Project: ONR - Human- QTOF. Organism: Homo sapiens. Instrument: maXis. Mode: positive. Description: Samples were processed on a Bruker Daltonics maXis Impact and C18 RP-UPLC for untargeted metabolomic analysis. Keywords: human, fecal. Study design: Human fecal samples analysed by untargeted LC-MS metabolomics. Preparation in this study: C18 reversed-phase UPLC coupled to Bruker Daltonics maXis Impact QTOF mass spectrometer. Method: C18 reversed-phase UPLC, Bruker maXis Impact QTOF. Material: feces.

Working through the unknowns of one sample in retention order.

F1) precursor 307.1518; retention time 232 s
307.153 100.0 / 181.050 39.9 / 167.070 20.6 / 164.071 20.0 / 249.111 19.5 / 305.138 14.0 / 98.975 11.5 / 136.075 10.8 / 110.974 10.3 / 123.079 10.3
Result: Best ion formula, uncertain: C15H24NaO5+. Confidence 0.66.
Peak formulas, by exact mass: 307.153: C15H24NaO5+ precursor | 249.111: C12H18NaO4+ (C3H6O lost) | 181.050: C9H9O4+ (C6H15NaO lost) | 167.070: C9H11O3+ (C6H13NaO2 lost)

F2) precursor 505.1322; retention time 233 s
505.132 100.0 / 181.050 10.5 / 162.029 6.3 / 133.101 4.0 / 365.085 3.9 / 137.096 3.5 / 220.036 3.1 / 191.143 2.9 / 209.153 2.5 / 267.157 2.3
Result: [M+Na]+ of C22H26O12; a weak lead is 4-Hydroxy-2-methoxyphenol 1-O-(6-O-syringoyl)glucoside, COc1cc(O)ccc1OC1OC(COC(=O)c2cc(OC)c(O)c(OC)c2)C(O)C(O)C1O or something close to it. Class: Tannins. Confidence 0.51.
Peak formulas, by exact mass: 505.132: C22H26NaO12+ precursor | 365.085: C15H18NaO9+ (C7H8O3 lost) | 209.153: C13H21O2+ | 191.143: C13H19O+ | 181.050: C9H9O4+ | 162.029: C7H7NaO3+• | 137.096: C9H13O+ | 133.101: C10H13+
Chance of each structure for C22H26O12 [M+Na]+: COc1cc(OC2OC(COC(=O)c3cc(OC)c(O)c(OC)c3)C(O)C(O)C2O)ccc1O (0.24) | 4-Hydroxy-2-methoxyphenol 1-O-(6-O-syringoyl)glucoside, COc1cc(O)ccc1OC1OC(COC(=O)c2cc(OC)c(O)c(OC)c2)C(O)C(O)C1O (0.22) | not listed (0.54)

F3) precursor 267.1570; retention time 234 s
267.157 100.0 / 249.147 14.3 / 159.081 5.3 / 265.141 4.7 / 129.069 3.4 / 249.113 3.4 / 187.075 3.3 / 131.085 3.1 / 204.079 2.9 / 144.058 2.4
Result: Best ion formula, uncertain: C13H24NaO4+. A better scan would help confirm this.

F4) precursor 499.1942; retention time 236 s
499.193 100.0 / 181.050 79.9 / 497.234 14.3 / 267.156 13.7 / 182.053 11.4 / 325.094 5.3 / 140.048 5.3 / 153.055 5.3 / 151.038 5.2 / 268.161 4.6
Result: Best ion formula, uncertain: C25H32NaO9+. This spectrum alone may not be enough to confirm it. Confidence 0.56.
Peak formulas, by exact mass: 499.193: C25H32NaO9+ precursor | 267.156: C13H24NaO4+ | 181.050: C9H9O4+ | 153.055: C8H9O3+ | 151.038: C6H8NaO3+

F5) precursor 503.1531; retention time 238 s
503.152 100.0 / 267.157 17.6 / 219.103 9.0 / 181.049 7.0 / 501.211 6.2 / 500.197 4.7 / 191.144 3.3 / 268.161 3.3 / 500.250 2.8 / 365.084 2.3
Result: Ion C23H28NaO11+, likely [M+Na]+ of C23H28O11; structure open.

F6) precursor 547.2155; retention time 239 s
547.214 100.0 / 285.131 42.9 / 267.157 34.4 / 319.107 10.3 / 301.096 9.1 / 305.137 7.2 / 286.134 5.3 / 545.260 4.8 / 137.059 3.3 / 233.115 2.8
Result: Best ion formula, uncertain: C26H36NaO11+. A better scan would help confirm this. Confidence 0.80.
Peak formulas, by exact mass: 547.214: C26H36NaO11+ precursor | 305.137: C15H22NaO5+ | 285.131: C12H22NaO6+ | 267.157: C13H24NaO4+ | 233.115: C12H18NaO3+ | 137.059: C8H9O2+

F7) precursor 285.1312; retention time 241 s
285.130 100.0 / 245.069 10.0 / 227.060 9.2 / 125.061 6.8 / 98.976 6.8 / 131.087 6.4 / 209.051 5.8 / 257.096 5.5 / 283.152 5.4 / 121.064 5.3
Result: Ion formula C12H22NaO6+; adduct and structure open. Another ion of the same compound would help confirm this.

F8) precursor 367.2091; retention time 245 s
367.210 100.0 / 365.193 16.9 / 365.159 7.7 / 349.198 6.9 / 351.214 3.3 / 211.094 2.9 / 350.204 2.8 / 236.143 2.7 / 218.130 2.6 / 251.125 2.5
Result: Best ion formula, uncertain: C18H32NaO6+.
